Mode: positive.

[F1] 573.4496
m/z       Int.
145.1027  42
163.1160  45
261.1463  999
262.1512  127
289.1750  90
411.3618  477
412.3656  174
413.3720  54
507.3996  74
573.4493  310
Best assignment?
Ion formula probably C36H61O5+. This scan alone may not settle the call. Retention 9.2 min.

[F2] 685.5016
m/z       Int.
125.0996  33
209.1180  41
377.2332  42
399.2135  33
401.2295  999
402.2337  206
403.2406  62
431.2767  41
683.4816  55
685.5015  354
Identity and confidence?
Ion formula probably C40H70NaO7+. Retention 9.3 min.
Peak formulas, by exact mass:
209.1180 C12H17O3+
377.2332 C22H33O5+
401.2295 C22H34NaO5+
685.5015 C40H70NaO7+ (precursor)

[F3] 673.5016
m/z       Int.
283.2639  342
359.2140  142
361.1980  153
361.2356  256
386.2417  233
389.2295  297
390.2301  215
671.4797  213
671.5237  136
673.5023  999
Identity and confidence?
No formula scored well. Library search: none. Retention 9.6 min.

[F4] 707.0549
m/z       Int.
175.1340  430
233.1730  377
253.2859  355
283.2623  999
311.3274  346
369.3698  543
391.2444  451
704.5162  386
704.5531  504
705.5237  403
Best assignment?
No formula scored well. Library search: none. Retention 9.7 min.

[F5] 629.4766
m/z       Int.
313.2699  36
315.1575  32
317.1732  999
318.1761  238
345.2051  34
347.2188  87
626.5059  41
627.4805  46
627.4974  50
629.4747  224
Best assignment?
Likely formula C37H66O6 ([M+Na]+, ion C37H66NaO6+). Another ion of the same compound would help confirm this. Retention 9.4 min.
Peak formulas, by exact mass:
347.2188 C19H32NaO4+
629.4747 C37H66NaO6+ (precursor)

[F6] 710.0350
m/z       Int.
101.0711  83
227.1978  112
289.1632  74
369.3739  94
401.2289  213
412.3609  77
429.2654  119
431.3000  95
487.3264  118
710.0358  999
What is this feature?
Low-mass fragments fit 101.0711 C4H9N2O+. No formula scored well. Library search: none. Retention 9.4 min.

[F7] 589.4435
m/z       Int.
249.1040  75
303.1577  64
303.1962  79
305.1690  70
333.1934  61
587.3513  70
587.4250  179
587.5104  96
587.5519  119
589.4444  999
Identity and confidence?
Ion formula probably C36H61O6+. This scan alone may not settle the call. Retention 9.3 min.

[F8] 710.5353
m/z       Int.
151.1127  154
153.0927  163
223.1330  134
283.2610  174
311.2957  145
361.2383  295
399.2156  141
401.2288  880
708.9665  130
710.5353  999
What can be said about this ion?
Low-mass fragments fit 151.1127 C10H15O+. No formula scored well. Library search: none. Retention 9.7 min.

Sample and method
Organism: Homo sapiens
Mass spectrometer: maXis
Study design: Skin swab metabolomics from transplant recipients on immunosuppressant therapy. Swabs were taken from face, hand and axilla at two visits (clinic ). The design supports comparing body sites within the same subjects.
Clinical group: transplant recipients, chronic illness
Time: lab visit
Material: face skin swab
Side: Right
Treatment: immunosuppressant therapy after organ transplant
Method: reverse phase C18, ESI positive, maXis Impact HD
Extract: methanol 100%
Dataset: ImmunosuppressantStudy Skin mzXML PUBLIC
